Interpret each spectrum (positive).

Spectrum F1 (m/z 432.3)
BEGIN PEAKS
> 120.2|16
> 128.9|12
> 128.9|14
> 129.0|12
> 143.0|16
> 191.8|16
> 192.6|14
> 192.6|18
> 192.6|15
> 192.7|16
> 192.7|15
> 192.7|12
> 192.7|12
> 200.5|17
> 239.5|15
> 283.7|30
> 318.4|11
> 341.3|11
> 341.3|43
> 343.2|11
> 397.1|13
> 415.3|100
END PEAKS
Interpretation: Ion formula probably C18H42NO10+. Another ion of the same compound would help confirm this. Elutes at 5.2 min.

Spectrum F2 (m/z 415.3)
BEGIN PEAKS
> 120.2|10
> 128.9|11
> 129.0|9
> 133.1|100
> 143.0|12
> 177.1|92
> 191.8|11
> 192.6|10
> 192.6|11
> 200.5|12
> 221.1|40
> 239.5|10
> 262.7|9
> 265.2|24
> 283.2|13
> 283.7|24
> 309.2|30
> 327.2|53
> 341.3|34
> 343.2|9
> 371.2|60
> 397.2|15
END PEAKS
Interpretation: [M+H]+ of C18H38O10, probably Nonaethylene glycol, OCCOCCOCCOCCOCCOCCOCCOCCOCCO. A better scan would help confirm this. Elutes at 5.2 min.
Structure candidates for C18H38O10 [M+H]+, most likely first: Nonaethylene glycol, OCCOCCOCCOCCOCCOCCOCCOCCOCCO 73%; other 27%

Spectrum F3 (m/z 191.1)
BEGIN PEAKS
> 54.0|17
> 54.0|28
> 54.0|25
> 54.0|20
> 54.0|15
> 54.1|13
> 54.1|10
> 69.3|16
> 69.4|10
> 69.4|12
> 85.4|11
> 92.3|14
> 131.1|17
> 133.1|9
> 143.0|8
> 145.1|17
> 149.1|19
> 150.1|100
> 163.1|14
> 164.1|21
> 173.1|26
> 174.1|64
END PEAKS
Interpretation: Ion formula probably C8H11N6+. A better scan would help confirm this. Elutes at 5.0 min.

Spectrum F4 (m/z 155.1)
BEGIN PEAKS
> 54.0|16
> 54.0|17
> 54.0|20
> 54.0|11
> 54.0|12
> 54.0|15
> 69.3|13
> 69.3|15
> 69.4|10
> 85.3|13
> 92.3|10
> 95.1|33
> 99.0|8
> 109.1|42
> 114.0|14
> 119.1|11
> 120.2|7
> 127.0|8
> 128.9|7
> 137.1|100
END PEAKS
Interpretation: Ion formula C9H15O2+; adduct and structure open. A better scan would help confirm this. Elutes at 7.1 min.

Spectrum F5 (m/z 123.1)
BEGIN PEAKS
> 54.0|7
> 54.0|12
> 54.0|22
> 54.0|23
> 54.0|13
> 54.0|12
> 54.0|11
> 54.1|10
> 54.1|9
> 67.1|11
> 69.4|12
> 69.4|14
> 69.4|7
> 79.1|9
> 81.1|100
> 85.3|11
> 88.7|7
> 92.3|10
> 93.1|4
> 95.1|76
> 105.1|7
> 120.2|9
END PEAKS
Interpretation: Ion formula probably C8H11O+. A better scan would help confirm this. Elutes at 6.3 min.

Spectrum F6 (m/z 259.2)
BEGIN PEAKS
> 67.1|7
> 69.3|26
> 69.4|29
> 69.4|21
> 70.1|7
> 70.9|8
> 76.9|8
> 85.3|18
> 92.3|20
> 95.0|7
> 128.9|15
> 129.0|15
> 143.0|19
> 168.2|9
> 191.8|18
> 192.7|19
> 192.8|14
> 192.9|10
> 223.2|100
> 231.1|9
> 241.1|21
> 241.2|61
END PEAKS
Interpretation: Ion formula C14H27O4+; adduct and structure open. A better scan would help confirm this. Elutes at 7.2 min.

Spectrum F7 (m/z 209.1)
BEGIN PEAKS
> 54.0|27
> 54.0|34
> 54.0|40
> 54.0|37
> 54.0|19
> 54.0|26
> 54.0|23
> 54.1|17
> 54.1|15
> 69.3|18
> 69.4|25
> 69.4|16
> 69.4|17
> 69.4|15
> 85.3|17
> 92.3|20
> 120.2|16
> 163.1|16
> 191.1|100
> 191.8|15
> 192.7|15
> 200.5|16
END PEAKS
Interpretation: Ion formula probably C12H17O3+. Another ion of the same compound would help confirm this. Elutes at 6.0 min.

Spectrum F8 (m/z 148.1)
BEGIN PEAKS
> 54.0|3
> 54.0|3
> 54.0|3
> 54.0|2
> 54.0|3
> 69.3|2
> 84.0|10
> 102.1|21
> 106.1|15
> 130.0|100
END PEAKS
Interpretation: C5H10NO4+; most likely C5H9NO4 as [M+H]+. No structure assigned. A better scan would help confirm this. Elutes at 5.5 min.
Structure candidates for C5H9NO4 [M+H]+, most likely first: glutamic acid, NC(CCC(=O)O)C(=O)O 21%; 3-(Carboxymethylamino)propanoic acid, O=C(O)CCNCC(=O)O 6%; other 73%

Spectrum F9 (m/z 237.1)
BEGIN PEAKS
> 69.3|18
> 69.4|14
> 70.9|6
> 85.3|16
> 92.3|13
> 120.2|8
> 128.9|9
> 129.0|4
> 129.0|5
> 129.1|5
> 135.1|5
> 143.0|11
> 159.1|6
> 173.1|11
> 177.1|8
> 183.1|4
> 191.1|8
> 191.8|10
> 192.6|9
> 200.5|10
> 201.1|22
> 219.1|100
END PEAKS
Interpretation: C14H21O3+; most likely C14H20O3 as [M+H]+. No structure assigned. A better scan would help confirm this. Elutes at 6.3 min.
Structure candidates for C14H20O3 [M+H]+, most likely first: CC1CC2OC(=O)CC2CC2(C)C(=O)CCC12 17%; CC1CCC2CC(=O)OC2C23OC2(C)CCC13 4%; CC1CCC2CC(=O)OC2C2(C)C(=O)CCC12 3%; other 76%

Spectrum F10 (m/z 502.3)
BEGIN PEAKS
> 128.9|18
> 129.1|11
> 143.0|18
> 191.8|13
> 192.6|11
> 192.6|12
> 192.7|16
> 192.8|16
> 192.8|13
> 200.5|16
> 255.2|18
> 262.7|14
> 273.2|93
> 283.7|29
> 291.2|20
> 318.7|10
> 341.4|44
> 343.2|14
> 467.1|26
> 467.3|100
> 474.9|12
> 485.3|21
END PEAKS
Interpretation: Ion formula probably C25H44NO9+. A better scan would help confirm this. Elutes at 7.4 min.

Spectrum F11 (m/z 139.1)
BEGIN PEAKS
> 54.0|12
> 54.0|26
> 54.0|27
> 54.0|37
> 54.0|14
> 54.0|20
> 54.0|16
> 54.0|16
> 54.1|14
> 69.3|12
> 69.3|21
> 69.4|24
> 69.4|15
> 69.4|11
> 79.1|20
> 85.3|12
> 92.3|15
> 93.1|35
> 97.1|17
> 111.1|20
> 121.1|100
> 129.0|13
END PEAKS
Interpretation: Ion formula C9H15O+; adduct and structure open. Another ion of the same compound would help confirm this. Elutes at 7.3 min.

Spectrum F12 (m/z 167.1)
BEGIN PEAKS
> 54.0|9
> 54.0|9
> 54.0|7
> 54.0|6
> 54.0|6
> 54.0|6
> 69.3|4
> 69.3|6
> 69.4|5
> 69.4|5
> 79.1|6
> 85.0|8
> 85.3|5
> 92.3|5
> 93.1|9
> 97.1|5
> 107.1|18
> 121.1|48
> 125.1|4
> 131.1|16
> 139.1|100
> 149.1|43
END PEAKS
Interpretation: C10H15O2+; most likely C10H14O2 as [M+H]+. No structure assigned. A better scan would help confirm this. Elutes at 6.2 min.
Structure candidates for C10H14O2 [M+H]+, most likely first: Camphorquinone, CC12CCC(C(=O)C1=O)C2(C)C 31%; Oxocamphor, CC1(C)C2CCC1(C=O)C(=O)C2 9%; C=C(C)C1CC(=O)C2(C)OC2C1 7%; other 53%

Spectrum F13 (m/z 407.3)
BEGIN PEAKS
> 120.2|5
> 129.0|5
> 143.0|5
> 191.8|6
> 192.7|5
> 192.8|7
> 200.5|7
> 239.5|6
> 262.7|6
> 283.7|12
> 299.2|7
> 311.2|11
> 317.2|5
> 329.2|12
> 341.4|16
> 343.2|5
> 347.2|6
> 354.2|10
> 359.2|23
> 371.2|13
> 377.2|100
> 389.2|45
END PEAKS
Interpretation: C22H35N2O5+; most likely C22H34N2O5 as [M+H]+. No structure assigned. A better scan would help confirm this. Elutes at 7.3 min.

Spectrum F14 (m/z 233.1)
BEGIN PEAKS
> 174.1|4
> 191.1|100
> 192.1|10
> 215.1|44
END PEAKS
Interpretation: Ion formula probably C12H18NaO3+. Another ion of the same compound would help confirm this. Elutes at 4.9 min.

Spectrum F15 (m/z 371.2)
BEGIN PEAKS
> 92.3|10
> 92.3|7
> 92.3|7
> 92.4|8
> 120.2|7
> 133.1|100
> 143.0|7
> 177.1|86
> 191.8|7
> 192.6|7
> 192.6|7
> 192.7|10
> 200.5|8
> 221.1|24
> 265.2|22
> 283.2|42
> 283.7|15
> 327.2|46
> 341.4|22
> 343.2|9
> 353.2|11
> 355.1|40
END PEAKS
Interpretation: Ion formula probably C16H35O9+. A better scan would help confirm this. Elutes at 5.0 min.

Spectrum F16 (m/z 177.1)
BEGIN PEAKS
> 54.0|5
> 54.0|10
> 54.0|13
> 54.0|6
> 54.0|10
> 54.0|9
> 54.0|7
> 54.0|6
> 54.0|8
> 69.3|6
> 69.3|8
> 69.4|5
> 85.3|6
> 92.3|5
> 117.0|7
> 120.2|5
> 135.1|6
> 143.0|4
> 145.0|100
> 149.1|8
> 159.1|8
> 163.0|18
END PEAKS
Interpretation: C10H9O3+; most likely C10H8O3 as [M+H]+. No structure assigned. A better scan would help confirm this. Elutes at 5.3 min.

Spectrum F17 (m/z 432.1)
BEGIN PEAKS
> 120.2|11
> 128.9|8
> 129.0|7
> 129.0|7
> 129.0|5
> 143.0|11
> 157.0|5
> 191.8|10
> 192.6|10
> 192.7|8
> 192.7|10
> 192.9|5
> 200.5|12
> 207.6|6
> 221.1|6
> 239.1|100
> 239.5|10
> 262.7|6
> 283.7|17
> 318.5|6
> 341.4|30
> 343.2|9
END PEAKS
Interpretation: Ion formula probably C18H26NO11+. A better scan would help confirm this. Elutes at 5.0 min.

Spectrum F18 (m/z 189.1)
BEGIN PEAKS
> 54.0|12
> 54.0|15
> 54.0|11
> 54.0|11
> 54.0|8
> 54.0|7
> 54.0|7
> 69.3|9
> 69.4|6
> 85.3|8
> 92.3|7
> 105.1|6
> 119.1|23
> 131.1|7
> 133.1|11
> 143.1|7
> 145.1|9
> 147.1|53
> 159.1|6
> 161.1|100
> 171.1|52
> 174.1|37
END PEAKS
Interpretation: Ion formula C10H14NaO2+; adduct and structure open. Another ion of the same compound would help confirm this. Elutes at 5.0 min.

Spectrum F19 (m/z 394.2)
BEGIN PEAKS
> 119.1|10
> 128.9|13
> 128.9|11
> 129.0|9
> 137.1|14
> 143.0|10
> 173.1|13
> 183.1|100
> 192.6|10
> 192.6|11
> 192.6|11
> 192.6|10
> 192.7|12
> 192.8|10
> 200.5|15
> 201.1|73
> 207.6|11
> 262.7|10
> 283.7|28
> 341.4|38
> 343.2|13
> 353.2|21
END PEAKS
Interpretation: Ion formula probably C16H28NO10+. A better scan would help confirm this. Elutes at 5.8 min.

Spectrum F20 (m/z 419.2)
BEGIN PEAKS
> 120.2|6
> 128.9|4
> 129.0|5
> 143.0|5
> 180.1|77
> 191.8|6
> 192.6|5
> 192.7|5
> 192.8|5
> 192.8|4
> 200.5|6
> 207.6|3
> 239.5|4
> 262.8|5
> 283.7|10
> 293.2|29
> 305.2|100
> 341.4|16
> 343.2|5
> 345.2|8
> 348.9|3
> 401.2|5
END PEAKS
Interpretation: Ion formula probably C22H31N2O6+. A better scan would help confirm this. Elutes at 7.2 min.

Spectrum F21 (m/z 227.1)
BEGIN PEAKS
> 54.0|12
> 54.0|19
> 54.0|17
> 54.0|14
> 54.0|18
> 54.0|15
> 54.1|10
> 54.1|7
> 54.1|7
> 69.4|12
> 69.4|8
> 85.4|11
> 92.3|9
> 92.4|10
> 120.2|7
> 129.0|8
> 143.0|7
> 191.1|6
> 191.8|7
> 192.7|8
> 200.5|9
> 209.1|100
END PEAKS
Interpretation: Ion formula C12H19O4+; adduct and structure open. A better scan would help confirm this. Elutes at 6.8 min.

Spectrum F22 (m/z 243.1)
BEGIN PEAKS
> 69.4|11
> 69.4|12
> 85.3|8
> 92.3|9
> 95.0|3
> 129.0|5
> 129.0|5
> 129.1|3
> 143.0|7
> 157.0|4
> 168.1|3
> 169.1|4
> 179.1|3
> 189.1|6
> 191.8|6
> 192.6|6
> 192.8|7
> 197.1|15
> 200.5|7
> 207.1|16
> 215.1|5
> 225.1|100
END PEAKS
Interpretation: C12H19O5+; most likely C12H18O5 as [M+H]+. No structure assigned. A better scan would help confirm this. Elutes at 5.2 min.

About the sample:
Species: Homo sapiens
Acquired on: LTQ Orbitrap
Material: urine
Method: positive ionization, DDA, LTQ Orbitrap
Treatment: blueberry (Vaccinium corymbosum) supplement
Time: 24 h
Study: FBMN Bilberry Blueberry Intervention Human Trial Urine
